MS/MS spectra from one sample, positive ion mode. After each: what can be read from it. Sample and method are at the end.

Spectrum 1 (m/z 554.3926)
59.0614	35
60.0818	23
86.0973	130 C5H12N+
88.1129	57 C5H14N+
125.0003	60 C2H6O4P+
184.0739	1000
185.0776	34
496.3411	225 C24H51NO7P+
497.3448	44
Tentative composition C26H57N3O7P+. Confidence 0.72. Retention time: 3.6 min.

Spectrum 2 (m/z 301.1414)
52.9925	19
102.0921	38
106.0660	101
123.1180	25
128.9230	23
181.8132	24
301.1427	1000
The ion is C18H21O4+. May be an in-source fragment. Retention time: 3.8 min.

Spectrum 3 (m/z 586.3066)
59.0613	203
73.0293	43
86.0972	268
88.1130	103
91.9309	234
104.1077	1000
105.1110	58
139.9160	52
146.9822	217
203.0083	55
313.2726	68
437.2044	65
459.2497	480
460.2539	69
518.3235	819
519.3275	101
Small ions: 104.1077 C5H14NO+, 88.1130 C5H14N+, 86.0972 C5H12N+, 59.0613 C2H7N2+. Often a marker: 104.1077 (choline), 86.0972 (leucine or isoleucine immonium); isomers are possible. Retention time: 4.0 min.

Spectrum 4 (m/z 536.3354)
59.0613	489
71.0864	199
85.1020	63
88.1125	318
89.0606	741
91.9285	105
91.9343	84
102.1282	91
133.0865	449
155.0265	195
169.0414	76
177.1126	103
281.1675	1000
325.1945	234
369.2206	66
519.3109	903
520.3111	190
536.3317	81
Ranked ion formulas (unconfirmed): C23H44F2N7O5+ (score 0.32, explains 93%); C25H50N3O7S+ (score 0.14, explains 93%). Losses from the precursor: NH3 to 519.3109. Small ions: 102.1282 C6H16N+, 89.0606 C4H9O2+, 88.1125 C5H14N+, 85.1020 C6H13+, 71.0864 C5H11+, 59.0613 C2H7N2+. Often a marker: 89.0606 (polyethylene glycol unit); isomers are possible. Retention time: 3.7 min.

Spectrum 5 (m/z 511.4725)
57.0709	771 C4H9+
59.0614	227
71.0864	1000 C5H11+
73.0293	52 C3H5O2+
85.1021	598 C6H13+
89.0605	822
91.9324	127
101.0604	338 C5H9O2+
111.0446	300 C6H7O2+
129.0551	443 C6H9O3+
133.0864	445
147.0659	259 C6H11O4+
147.0806	93 C10H11O+
177.1130	99
198.0898	41
311.2588	190 C19H35O3+
327.2019	496
329.2695	42 C19H37O4+
Tentative composition C32H63O4+. Likely class: Fatty Acyls. Confidence 0.83. Retention time: 3.8 min.

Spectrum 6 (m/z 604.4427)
57.0709	251 C4H9+
59.0613	648
71.0864	264 C5H11+
74.0974	463
85.1022	316 C6H13+
87.0451	99 C4H7O2+
88.1128	93
89.0605	1000
104.1078	220
121.0654	295 C8H9O+
133.0864	443
147.0806	190 C10H11O+
177.1126	106
184.0737	99
261.2222	301 C18H29O+
305.2485	283 C20H33O2+
587.4152	666 C32H59O9+
604.4445	512 precursor
Tentative composition C32H62NO9+. Confidence 0.79. Retention time: 3.8 min.

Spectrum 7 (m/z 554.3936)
60.0817	61 C3H10N+
86.0972	207 C5H12N+
104.1077	796 C5H14NO+
105.1108	26
125.0003	73 C2H6O4P+
184.0738	1000
185.0773	31
313.2751	29
478.3305	70 C24H49NO6P+
496.3411	676 C24H51NO7P+
497.3445	105
Likely formula C26H53N2O7P ([M+NH4]+, ion C26H57N3O7P+). Confidence 0.72. Retention time: 3.9 min.

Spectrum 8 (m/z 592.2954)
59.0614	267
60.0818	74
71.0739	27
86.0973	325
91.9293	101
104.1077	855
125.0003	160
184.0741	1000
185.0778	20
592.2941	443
Small ions: 104.1077 C5H14NO+, 86.0973 C5H12N+, 60.0818 C3H10N+, 59.0614 C2H7N2+. Often a marker: 104.1077 (choline); isomers are possible. Retention time: 3.9 min.

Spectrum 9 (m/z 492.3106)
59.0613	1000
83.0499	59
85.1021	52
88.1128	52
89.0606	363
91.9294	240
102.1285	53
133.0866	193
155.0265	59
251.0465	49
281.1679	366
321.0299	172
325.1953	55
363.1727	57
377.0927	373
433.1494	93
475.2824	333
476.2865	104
Tentative composition C25H47ClNO6+. Some main peaks are unassigned, so the spectrum may be mixed. Retention time: 3.8 min.

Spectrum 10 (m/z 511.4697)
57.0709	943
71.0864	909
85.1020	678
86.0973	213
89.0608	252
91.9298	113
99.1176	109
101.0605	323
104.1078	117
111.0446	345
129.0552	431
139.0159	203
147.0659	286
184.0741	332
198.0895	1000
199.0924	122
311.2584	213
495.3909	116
Small ions: 104.1078 C5H14NO+, 99.1176 C7H15+, 89.0608 C4H9O2+, 86.0973 C5H12N+, 85.1020 C6H13+, 71.0864 C5H11+, 57.0709 C4H9+. Often a marker: 89.0608 (polyethylene glycol unit); isomers are possible. Retention time: 3.9 min.

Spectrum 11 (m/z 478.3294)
57.0708	21
59.0613	31
71.0738	66
71.0866	29 C5H11+
81.0709	18
85.1019	50 C6H13+
86.0973	683 C5H12N+
88.1128	127 C5H14N+
91.9326	60
95.0862	27
102.1283	61 C6H16N+
125.0004	197 C2H6O4P+
163.0160	246 C5H8O4P+
181.0274	22
184.0745	70
337.2755	50 C21H37O3+
419.2565	89 C21H40O6P+
478.3311	1000 precursor
Likely the lipid LPC 16:0 (C24H50NO7P, [M+H-H2O]+). Confidence 0.79. Retention time: 3.8 min.

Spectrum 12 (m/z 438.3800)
57.0708	272 C4H9+
59.0613	202
60.0820	34
71.0864	243 C5H11+
85.1020	176 C6H13+
88.1128	162
89.0605	555
91.9314	124
102.1285	1000
103.1320	41
133.0863	295
160.0130	33
177.1124	38
204.8727	36
239.1503	213 C10H23O6+
421.3527	586 C23H49O6+
422.3569	133
430.1633	33
Tentative composition C23H52NO6+. Confidence 0.76. Retention time: 4.1 min.

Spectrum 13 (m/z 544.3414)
57.0709	36
59.0613	33
60.0817	47 C3H10N+
67.0552	35
81.0707	37
86.0972	428 C5H12N+
91.9291	35
95.0863	41 C7H11+
104.1077	576 C5H14NO+
125.0005	111
146.9820	379 C2H5NaO4P+
184.0739	1000
339.2900	131
355.2849	43
433.0903	45
485.2669	237 C23H43NaO7P+
526.3251	32
544.3397	556 precursor
Tentative composition C26H52NNaO7P+. Likely class: Glycerophospholipids. Confidence 0.81. Retention time: 3.9 min.

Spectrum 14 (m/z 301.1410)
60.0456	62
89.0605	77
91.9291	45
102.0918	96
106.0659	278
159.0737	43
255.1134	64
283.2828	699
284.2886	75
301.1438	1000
Small ions: 106.0659 C7H8N+, 89.0605 C4H9O2+, 60.0456 C2H6NO+. Retention time: 4.0 min.

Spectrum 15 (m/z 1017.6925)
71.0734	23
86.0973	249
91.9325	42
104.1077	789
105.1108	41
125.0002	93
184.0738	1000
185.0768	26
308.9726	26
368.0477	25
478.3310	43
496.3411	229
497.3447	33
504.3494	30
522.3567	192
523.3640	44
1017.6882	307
Small ions: 104.1077 C5H14NO+, 86.0973 C5H12N+. Often a marker: 104.1077 (choline); isomers are possible. Retention time: 4.0 min.

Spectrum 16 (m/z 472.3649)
57.0708	48 C4H9+
59.0613	1000
71.0863	191 C5H11+
85.1018	118 C6H13+
87.0450	40
88.1127	215
89.0604	365
91.9285	66
91.9343	59
93.0785	38
121.0653	383 C8H9O+
133.0862	222
165.0914	182 C10H13O2+
209.1170	53 C12H17O3+
261.2226	39
315.1806	409 C16H27O6+
455.3386	452 C26H47O6+
456.3427	65
Tentative composition C26H50NO6+. Confidence 0.74. Retention time: 3.7 min.

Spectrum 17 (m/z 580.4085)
60.0818	28
86.0973	154 C5H12N+
104.1077	164 C5H14NO+
125.0004	68 C2H6O4P+
184.0739	1000
185.0777	33
198.9692	20
522.3569	175 C26H53NO7P+
523.3621	36
Tentative composition C28H59N3O7P+. Confidence 0.74. Retention time: 3.8 min.

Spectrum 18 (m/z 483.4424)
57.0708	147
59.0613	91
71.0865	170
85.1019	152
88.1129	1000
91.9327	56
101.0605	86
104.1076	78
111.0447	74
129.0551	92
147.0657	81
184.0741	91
The ion is C30H59O4+. A better scan would help confirm this. Some main peaks are unassigned, so the spectrum may be mixed. Retention time: 3.7 min.

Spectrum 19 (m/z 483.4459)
57.0709	896 C4H9+
59.0613	225
69.0708	72 C5H9+
71.0865	1000 C5H11+
85.1020	741 C6H13+
89.0604	504
91.9297	294
101.0607	443 C5H9O2+
104.1078	129
111.0446	379 C6H7O2+
129.0554	372 C6H9O3+
133.0864	261
147.0656	268 C6H11O4+
184.0740	228
283.1766	75
297.2452	97 C18H33O3+
465.3820	198
466.3826	239
Likely formula C30H58O4 ([M+H]+, ion C30H59O4+). Likely class: Fatty Acyls. Confidence 0.76. Retention time: 3.9 min.
Ranked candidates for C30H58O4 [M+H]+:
  bis(10-methylundecyl) hexanedioate, CC(C)CCCCCCCCCOC(=O)CCCCC(=O)OCCCCCCCCCC(C)C, p=7%
  didodecyl hexanedioate, CCCCCCCCCCCCOC(=O)CCCCC(=O)OCCCCCCCCCCCC, p=4%
  none of these, p=89%

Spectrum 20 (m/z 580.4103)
59.0612	23
60.0817	55 C3H10N+
84.9120	34
86.0972	255 C5H12N+
91.9321	26
104.1077	885 C5H14NO+
105.1109	47
125.0003	85 C2H6O4P+
180.9574	37
184.0739	1000
185.0772	33
198.9686	72
478.2596	28
504.3432	45
522.3571	457 C26H53NO7P+
523.3591	105
534.2870	24
Tentative composition C28H59N3O7P+. Likely class: Glycerophospholipids. Confidence 0.74. Retention time: 4.0 min.

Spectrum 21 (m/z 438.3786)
57.0708	360 C4H9+
71.0864	428 C5H11+
73.0276	54 C3H5O2+
85.1020	285 C6H13+
89.0605	610
91.9301	109
102.1286	1000
133.0863	314
185.9454	53
239.1491	310 C10H23O6+
421.3535	805 C23H49O6+
422.3583	116
Tentative composition C23H52NO6+. Likely class: Organooxygen compounds. Confidence 0.77. Retention time: 3.9 min.

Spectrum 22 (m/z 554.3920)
60.0817	59 C3H10N+
73.0292	21
86.0973	222 C5H12N+
91.9288	28
104.1077	764 C5H14NO+
105.1110	24
125.0004	88 C2H6O4P+
139.0158	25
184.0738	1000
185.0773	34
313.2740	25
478.3279	73
496.3412	708 C24H51NO7P+
497.3440	140
Likely formula C26H53N2O7P ([M+NH4]+, ion C26H57N3O7P+). Confidence 0.72. Retention time: 4.1 min.

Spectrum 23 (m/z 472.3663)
57.0709	213 C4H9+
59.0613	119
71.0865	424 C5H11+
85.1021	368 C6H13+
89.0605	855
91.9325	163
93.0706	129 C7H9+
121.0654	696 C8H9O+
133.0864	405
165.0919	362 C10H13O2+
177.8670	40
209.1183	152 C12H17O3+
261.2212	64
305.2493	68
315.1814	1000 C16H27O6+
316.1846	137
455.3379	897 C26H47O6+
456.3422	241
Likely formula C26H46O6 ([M+NH4]+, ion C26H50NO6+). Confidence 0.73. Retention time: 3.9 min.

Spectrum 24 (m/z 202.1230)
145.0885	11
173.0840	15
174.0918	429 C11H12NO+
175.0952	35
202.1231	1000 precursor
[M+H]+ of C13H15NO; best candidate, uncertain: 6-ethoxy-2,4-dimethylquinoline, CCOc1ccc2nc(C)cc(C)c2c1. Confidence 0.66. Retention time: 3.9 min.
Ranked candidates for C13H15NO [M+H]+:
  6-ethoxy-2,4-dimethylquinoline, CCOc1ccc2nc(C)cc(C)c2c1, p=66%
  none of these, p=34%

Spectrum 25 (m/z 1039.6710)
86.0972	166 C5H12N+
91.9307	35
104.1076	1000 C5H14NO+
105.1111	31
146.9821	171
184.0744	22
313.2752	40
339.2931	28
459.2493	265
460.2513	47
485.2648	239
486.2686	39
518.3232	247
519.3292	69
544.3382	205
545.3417	47
1039.6715	317 precursor
Likely the lipid LPC 18:2 (C26H50NO7P, [2M+H]+). Another ion of the same compound would help confirm this. Confidence 0.78. Retention time: 4.0 min.

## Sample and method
Instrument: Q-Exactive
Study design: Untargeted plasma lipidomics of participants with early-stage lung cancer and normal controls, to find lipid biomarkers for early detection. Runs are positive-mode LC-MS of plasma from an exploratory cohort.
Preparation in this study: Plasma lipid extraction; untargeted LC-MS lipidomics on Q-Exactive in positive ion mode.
Run type: pooled QC
Study: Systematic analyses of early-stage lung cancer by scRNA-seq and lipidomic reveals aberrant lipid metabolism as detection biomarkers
